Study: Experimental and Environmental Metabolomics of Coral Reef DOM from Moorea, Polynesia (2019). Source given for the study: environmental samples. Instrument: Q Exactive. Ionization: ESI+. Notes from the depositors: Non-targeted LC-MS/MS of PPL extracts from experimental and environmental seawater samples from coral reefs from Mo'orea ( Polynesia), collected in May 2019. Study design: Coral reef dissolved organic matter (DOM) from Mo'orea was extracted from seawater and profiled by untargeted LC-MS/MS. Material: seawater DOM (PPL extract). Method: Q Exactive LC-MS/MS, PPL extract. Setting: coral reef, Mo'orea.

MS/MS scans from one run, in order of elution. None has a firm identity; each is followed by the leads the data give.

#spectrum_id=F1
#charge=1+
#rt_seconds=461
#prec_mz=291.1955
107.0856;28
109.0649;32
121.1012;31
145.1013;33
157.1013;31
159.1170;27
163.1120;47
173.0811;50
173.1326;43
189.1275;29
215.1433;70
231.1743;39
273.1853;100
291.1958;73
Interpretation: Ion C18H27O3+, likely [M+H]+ of C18H26O3; structure open. Confidence 0.83.
Peak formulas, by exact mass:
107.0856 C8H11+
109.0649 C7H9O+
145.1013 C11H13+
157.1013 C12H13+
159.1170 C12H15+
163.1120 C11H15O+
173.1326 C13H17+
189.1275 C13H17O+
215.1433 C15H19O+ (loss of C3H8O2)
231.1743 C16H23O+ (loss of C2H4O2)
273.1853 C18H25O2+ (loss of H2O)
291.1958 precursor

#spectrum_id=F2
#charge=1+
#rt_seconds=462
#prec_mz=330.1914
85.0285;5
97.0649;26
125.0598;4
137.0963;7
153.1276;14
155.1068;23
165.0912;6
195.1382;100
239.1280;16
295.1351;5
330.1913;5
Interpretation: Ion C16H28NO6+, likely [M+NH4]+ of C16H24O6; structure open. Confidence 0.86.
Peak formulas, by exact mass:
85.0285 C4H5O2+
97.0649 C6H9O+
125.0598 C7H9O2+
137.0963 C9H13O+
153.1276 C10H17O+
155.1068 C9H15O2+
165.0912 C10H13O2+
195.1382 C12H19O2+
239.1280 C13H19O4+ (loss of C3H9NO2)
330.1913 precursor

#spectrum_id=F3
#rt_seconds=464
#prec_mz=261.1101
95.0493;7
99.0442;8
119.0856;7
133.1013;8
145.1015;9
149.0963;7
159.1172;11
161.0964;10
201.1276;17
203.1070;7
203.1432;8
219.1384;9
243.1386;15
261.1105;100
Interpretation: Ion C13H18NaO4+, likely [M+Na]+ of C13H18O4; structure open. This scan alone may not settle the call. Confidence 0.83.
Peak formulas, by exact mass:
95.0493 C6H7O+
99.0442 C5H7O2+
119.0856 C9H11+
133.1013 C10H13+
145.1015 C11H13+
149.0963 C10H13O+
159.1172 C12H15+
161.0964 C11H13O+
203.1070 C13H15O2+ (loss of H3NaO2)
261.1105 precursor

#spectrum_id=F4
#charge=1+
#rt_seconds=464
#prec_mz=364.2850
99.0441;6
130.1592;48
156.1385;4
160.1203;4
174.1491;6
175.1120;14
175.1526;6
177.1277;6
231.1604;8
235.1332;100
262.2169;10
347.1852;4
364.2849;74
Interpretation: Ion formula probably C22H38NO3+. Confidence 0.72.
Peak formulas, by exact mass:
99.0441 C5H7O2+
130.1592 C8H20N+
156.1385 C9H18NO+
174.1491 C9H20NO2+
175.1120 C12H15O+
177.1277 C12H17O+
235.1332 C14H19O3+
262.2169 C17H28NO+
364.2849 precursor

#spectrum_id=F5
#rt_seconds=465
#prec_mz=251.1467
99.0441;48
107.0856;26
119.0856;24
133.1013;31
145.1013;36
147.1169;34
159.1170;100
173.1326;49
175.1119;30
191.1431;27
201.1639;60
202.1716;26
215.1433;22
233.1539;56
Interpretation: Ion formula probably C15H23OS+. Confidence 0.66.
Peak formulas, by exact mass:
107.0856 C8H11+
119.0856 C9H11+
133.1013 C10H13+
145.1013 C11H13+
147.1169 C11H15+
159.1170 C12H15+ (loss of C3H8OS)
173.1326 C13H17+ (loss of C2H6OS)
175.1119 C12H15O+ (loss of C3H8S)
191.1431 C13H19O+ (loss of C2H4S)
201.1639 C15H21+ (loss of H2OS)
202.1716 C15H22+•
215.1433 C15H19O+ (loss of H4S)

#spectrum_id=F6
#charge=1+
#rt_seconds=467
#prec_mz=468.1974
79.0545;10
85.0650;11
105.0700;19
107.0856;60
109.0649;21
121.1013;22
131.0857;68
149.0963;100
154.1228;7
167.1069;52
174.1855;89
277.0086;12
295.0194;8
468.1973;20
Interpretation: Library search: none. Tentative formulas, best first: C21H30N3O9+, score 0.17. Fragments with one fitting formula: 174.1855 C10H24NO+, 167.1069 C10H15O2+, 154.1228 C9H16NO+, 149.0963 C10H13O+, 131.0857 C10H11+, 109.0649 C7H9O+, 107.0856 C8H11+, 105.0700 C8H9+, 85.0650 C5H9O+, 79.0545 C6H7+.

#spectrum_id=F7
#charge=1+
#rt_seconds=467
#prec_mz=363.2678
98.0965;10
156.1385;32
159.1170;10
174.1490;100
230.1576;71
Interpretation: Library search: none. No formula scored well. Fragments with one fitting formula: 174.1490 C9H20NO2+, 159.1170 C12H15+, 156.1385 C9H18NO+, 98.0965 C6H12N+.

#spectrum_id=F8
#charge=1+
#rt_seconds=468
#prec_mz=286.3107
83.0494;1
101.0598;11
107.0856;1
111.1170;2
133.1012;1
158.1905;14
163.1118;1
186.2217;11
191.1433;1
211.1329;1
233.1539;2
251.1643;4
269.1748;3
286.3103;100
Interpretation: Ion formula probably C18H40NO+. Confidence 0.83.
Peak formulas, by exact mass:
111.1170 C8H15+
158.1905 C10H24N+
186.2217 C12H28N+
286.3103 precursor

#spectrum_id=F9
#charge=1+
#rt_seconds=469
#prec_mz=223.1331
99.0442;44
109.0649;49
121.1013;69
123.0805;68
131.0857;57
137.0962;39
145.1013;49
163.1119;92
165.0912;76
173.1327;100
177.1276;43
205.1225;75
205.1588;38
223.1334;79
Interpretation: Composition C13H19O3+; not identified further. Confidence 1.00.
Peak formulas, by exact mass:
99.0442 C5H7O2+
109.0649 C7H9O+
131.0857 C10H11+ (loss of C3H8O3)
137.0962 C9H13O+ (loss of C4H6O2)
145.1013 C11H13+ (loss of C2H6O3)
163.1119 C11H15O+ (loss of C2H4O2)
165.0912 C10H13O2+ (loss of C3H6O)
177.1276 C12H17O+ (loss of CH2O2)
205.1225 C13H17O2+ (loss of H2O)
223.1334 precursor
Ranked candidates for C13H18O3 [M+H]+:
0.09 CC(=O)C=CC12OC1(C)C(=O)CCC2(C)C
0.03 CC(=O)C=CC12OC1(C)CC(=O)CC2(C)C (in silico)
0.88 other

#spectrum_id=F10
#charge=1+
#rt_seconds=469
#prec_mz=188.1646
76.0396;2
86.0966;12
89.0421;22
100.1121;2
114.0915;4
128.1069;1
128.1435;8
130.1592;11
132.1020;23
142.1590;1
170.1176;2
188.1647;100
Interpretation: Tentatively N,N-dibutyl-2-hydroxyacetamide, CCCCN(CCCC)C(=O)CO (C10H21NO2, [M+H]+). Likely class: Carboxylic acids and derivatives. Confidence 0.56.
Peak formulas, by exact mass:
76.0396 C2H6NO2+
86.0966 C5H12N+
100.1121 C6H14N+ (loss of C4H8O2)
114.0915 C6H12NO+ (loss of C4H10O)
128.1069 C7H14NO+ (loss of C3H8O)
128.1435 C8H18N+ (loss of C2H4O2)
130.1592 C8H20N+ (loss of C2H2O2)
132.1020 C6H14NO2+ (loss of C4H8)
142.1590 C9H20N+ (loss of CH2O2)
188.1647 precursor
Ranked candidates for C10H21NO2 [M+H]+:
0.56 N,N-dibutyl-2-hydroxyacetamide, CCCCN(CCCC)C(=O)CO
0.44 other

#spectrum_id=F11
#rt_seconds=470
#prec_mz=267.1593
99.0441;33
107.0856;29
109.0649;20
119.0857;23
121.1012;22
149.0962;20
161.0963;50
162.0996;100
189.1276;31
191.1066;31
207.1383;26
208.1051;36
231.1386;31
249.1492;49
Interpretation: Composition C15H23O4+; not identified further. Confidence 1.00.
Peak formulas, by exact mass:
99.0441 C5H7O2+
107.0856 C8H11+
109.0649 C7H9O+
119.0857 C9H11+
149.0962 C10H13O+
161.0963 C11H13O+
189.1276 C13H17O+ (loss of C2H6O3)
191.1066 C12H15O2+ (loss of C3H8O2)
207.1383 C13H19O2+ (loss of C2H4O2)
231.1386 C15H19O2+ (loss of 2 H2O)
249.1492 C15H21O3+ (loss of H2O)

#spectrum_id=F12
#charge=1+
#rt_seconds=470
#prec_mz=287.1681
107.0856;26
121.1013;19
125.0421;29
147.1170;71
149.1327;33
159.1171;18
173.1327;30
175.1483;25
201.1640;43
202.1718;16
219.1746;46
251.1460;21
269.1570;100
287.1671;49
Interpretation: Ion formula probably C15H27O3S+. This ion alone may not settle the call. Confidence 0.85.
Peak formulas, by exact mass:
107.0856 C8H11+
125.0421 C7H9S+
147.1170 C11H15+
149.1327 C11H17+
159.1171 C12H15+
173.1327 C13H17+
175.1483 C13H19+
201.1640 C15H21+ (loss of H6O3S)
202.1718 C15H22+•
219.1746 C15H23O+ (loss of H4O2S)
251.1460 C15H23OS+ (loss of 2 H2O)
269.1570 C15H25O2S+ (loss of H2O)
287.1671 precursor

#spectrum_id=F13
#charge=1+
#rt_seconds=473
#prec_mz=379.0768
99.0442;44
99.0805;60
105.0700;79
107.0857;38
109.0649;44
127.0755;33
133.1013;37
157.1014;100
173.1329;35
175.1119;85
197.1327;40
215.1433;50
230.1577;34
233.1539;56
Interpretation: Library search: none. No formula scored well. Fragments with one fitting formula: 173.1329 C13H17+, 157.1014 C12H13+, 133.1013 C10H13+, 127.0755 C7H11O2+, 109.0649 C7H9O+, 107.0857 C8H11+, 105.0700 C8H9+, 99.0805 C6H11O+, 99.0442 C5H7O2+.

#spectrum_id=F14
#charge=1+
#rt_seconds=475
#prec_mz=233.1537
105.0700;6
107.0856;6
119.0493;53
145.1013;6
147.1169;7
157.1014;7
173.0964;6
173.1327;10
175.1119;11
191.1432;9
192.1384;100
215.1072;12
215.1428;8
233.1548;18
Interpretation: Composition C15H21O2+; not identified further. Some main peaks are unassigned, so the spectrum may be mixed.

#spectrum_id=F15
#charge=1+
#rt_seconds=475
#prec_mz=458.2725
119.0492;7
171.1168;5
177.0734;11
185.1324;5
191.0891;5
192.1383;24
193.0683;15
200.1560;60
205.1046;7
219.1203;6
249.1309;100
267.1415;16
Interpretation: Ion formula probably C27H40NO3S+. Confidence 0.73.
Peak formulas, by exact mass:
119.0492 C8H7O+
171.1168 C13H15+
177.0734 C11H13S+
185.1324 C14H17+
191.0891 C12H15S+
192.1383 C12H18NO+
193.0683 C11H13OS+
200.1560 C15H20+•
205.1046 C13H17S+
219.1203 C14H19S+
249.1309 C15H21OS+
267.1415 C15H23O2S+

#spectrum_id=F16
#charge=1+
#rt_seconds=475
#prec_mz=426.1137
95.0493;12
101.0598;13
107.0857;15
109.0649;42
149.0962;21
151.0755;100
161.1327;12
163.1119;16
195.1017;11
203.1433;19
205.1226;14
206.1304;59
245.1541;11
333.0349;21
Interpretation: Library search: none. Tentative formulas, best first: C13H26NNaO11P+, score 0.16. Fragments with one fitting formula: 163.1119 C11H15O+, 161.1327 C12H17+, 151.0755 C9H11O2+, 149.0962 C10H13O+, 109.0649 C7H9O+, 107.0857 C8H11+, 101.0598 C5H9O2+, 95.0493 C6H7O+.

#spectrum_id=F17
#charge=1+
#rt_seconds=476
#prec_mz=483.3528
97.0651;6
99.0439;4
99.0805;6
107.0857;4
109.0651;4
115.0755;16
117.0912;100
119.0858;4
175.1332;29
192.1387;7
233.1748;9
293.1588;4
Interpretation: [M+H]+ of C24H50O9; probably PPG (8), CC(O)COC(C)COC(C)COC(C)COC(C)COC(C)COC(C)COC(C)CO or a near isomer. Likely class: Organooxygen compounds. Confidence 0.88.
Peak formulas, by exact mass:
97.0651 C6H9O+
99.0439 C5H7O2+
99.0805 C6H11O+
107.0857 C8H11+
109.0651 C7H9O+
115.0755 C6H11O2+
117.0912 C6H13O2+
119.0858 C9H11+
175.1332 C9H19O3+
233.1748 C12H25O4+
Ranked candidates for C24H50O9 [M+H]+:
0.32 PPG (8), CC(O)COC(C)COC(C)COC(C)COC(C)COC(C)COC(C)COC(C)CO
0.06 CC(O)COC(C)COC(C)COC(C)COCC(C)OCC(C)OCC(C)OCC(C)O
0.62 other

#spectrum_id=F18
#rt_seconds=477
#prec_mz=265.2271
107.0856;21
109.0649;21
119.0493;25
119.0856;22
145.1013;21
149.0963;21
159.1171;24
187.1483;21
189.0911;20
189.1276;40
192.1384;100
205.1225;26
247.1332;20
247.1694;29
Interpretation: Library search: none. Tentative formulas, best first: C16H29N2O+, score 0.09. Fragments with one fitting formula: 149.0963 C10H13O+, 119.0856 C9H11+, 109.0649 C7H9O+, 107.0856 C8H11+.

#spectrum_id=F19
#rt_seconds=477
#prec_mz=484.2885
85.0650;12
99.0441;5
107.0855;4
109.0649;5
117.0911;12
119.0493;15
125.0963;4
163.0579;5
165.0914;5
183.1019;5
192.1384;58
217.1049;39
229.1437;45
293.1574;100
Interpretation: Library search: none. No formula scored well. Fragments with one fitting formula: 117.0911 C6H13O2+, 109.0649 C7H9O+, 85.0650 C5H9O+.

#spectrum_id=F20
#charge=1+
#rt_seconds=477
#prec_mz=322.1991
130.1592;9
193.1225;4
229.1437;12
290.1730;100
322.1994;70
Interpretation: Ion formula probably C16H29NNaO4+. Confidence 0.55.
Peak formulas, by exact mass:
130.1592 C8H20N+
193.1225 C12H17O2+
229.1437 C12H21O4+ (loss of C4H8NNa)
290.1730 C15H25NNaO3+ (loss of CH4O)
322.1994 precursor

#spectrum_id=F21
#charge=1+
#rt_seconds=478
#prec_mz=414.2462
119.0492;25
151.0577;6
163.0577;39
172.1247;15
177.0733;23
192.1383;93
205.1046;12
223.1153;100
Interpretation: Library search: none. Tentative formulas, best first: C25H36NO2S+, score 0.90. The first would be C25H35NO2S as [M+H]+. If C25H36NO2S+: assigned ions: 223.1153 C13H19OS+, 205.1046 C13H17S+, 192.1383 C12H18NO+, 177.0733 C11H13S+, 163.0577 C10H11S+, 151.0577 C9H11S+, 119.0492 C8H7O+.

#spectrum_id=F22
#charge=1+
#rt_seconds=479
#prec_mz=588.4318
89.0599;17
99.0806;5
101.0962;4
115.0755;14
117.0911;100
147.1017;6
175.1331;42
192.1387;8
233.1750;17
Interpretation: Ion C28H62NO11+, likely [M+NH4]+ of C28H58O11; structure open. This scan alone may not settle the call. Confidence 0.89.
Peak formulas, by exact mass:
89.0599 C4H9O2+
99.0806 C6H11O+
101.0962 C6H13O+
115.0755 C6H11O2+
117.0911 C6H13O2+
147.1017 C7H15O3+
175.1331 C9H19O3+
192.1387 C12H18NO+
233.1750 C12H25O4+

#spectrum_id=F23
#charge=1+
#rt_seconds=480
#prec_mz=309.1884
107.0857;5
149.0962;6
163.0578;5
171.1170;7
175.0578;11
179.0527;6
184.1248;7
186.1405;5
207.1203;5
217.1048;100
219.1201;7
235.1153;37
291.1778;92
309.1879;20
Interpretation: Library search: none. Tentative formulas, best first: C18H29O2S+, score 0.13. Neutral losses: H2O to 291.1778. Fragments with one fitting formula: 149.0962 C10H13O+.

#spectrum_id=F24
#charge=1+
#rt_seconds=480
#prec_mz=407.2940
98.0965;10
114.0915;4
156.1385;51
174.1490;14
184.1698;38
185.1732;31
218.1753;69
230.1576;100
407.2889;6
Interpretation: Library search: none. Tentative formulas, best first: C20H43N2O4S+, score 0.53. If C20H43N2O4S+: fragment formulas: 230.1576 C12H24NOS+, 218.1753 C11H24NO3+, 184.1698 C11H22NO+, 174.1490 C9H20NO2+, 156.1385 C9H18NO+, 114.0915 C6H12NO+, 98.0965 C6H12N+.

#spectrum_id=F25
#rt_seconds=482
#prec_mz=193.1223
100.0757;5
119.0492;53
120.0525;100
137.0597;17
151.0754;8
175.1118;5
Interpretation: Composition C12H17O2+; not identified further.

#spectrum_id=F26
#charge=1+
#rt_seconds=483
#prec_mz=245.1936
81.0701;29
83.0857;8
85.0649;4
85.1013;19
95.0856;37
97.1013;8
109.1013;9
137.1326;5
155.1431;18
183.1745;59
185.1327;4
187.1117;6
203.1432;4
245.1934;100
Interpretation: Ion formula probably C14H29OS+. Confidence 0.56.
Peak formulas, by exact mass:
81.0701 C6H9+
83.0857 C6H11+
85.0649 C5H9O+
85.1013 C6H13+
95.0856 C7H11+
97.1013 C7H13+
109.1013 C8H13+
137.1326 C10H17+
155.1431 C10H19O+ (loss of C4H10S)
183.1745 C12H23O+ (loss of C2H6S)
245.1934 precursor
Ranked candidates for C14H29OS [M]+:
0.16 CCCCCCCCCC(=O)CC[S+](C)C (in silico)
0.84 other

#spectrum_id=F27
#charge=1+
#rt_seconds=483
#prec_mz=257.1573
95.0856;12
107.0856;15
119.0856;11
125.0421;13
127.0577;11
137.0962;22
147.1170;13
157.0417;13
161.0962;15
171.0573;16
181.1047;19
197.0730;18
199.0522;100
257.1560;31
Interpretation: Ion formula probably C14H25O2S+. This scan alone may not settle the call.

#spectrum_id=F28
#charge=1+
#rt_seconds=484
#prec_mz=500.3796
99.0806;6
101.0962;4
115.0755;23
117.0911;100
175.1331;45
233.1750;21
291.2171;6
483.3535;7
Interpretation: [M+NH4]+ of C24H50O9, probably PPG (8), CC(O)COC(C)COC(C)COC(C)COC(C)COC(C)COC(C)COC(C)CO. Likely class: Organooxygen compounds. Confidence 0.77.
Peak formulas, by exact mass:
99.0806 C6H11O+
101.0962 C6H13O+
115.0755 C6H11O2+
117.0911 C6H13O2+
175.1331 C9H19O3+
233.1750 C12H25O4+
483.3535 C24H51O9+ (loss of NH3)
Ranked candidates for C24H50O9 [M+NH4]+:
0.77 PPG (8), CC(O)COC(C)COC(C)COC(C)COC(C)COC(C)COC(C)COC(C)CO
0.05 OCCCOCCCOCCCOCCCOCCCOCCCOCCCOCCCO
0.04 CC(O)COC(C)COC(C)COC(C)COCC(C)OCC(C)OCC(C)OCC(C)O
0.14 other

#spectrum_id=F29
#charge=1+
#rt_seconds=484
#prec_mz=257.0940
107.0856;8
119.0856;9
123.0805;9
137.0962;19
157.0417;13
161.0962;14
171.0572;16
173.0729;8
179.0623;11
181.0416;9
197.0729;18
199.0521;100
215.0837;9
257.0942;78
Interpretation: Ion formula probably C14H18KO2+. This ion alone may not settle the call. Confidence 0.66.
Peak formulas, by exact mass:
107.0856 C8H11+
119.0856 C9H11+
137.0962 C9H13O+
157.0417 C9H10K+
161.0962 C11H13O+ (loss of C3H5KO)
171.0572 C10H12K+ (loss of C4H6O2)
173.0729 C10H14K+ (loss of C4H4O2)
181.0416 C11H10K+ (loss of C3H8O2)
197.0729 C12H14K+ (loss of C2H4O2)
199.0521 C11H12KO+ (loss of C3H6O)
215.0837 C12H16KO+ (loss of C2H2O)
257.0942 precursor
